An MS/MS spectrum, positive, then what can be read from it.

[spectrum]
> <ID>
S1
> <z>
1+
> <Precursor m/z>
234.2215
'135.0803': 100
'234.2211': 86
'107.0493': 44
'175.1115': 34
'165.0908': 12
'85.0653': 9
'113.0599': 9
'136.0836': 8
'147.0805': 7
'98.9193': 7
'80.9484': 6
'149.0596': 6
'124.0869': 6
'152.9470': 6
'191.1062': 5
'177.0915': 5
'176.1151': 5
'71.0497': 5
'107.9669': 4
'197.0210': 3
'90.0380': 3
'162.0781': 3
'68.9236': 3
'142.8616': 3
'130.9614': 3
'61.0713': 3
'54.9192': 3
Composition C16H28N+; not identified further. A better scan would help confirm this. Much of the strong signal is not assigned to this ion. Eluted at 4.4 min.

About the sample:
Species: Homo sapiens
Acquired on: Q Exactive
Sample metadata: material: blood plasma
Title: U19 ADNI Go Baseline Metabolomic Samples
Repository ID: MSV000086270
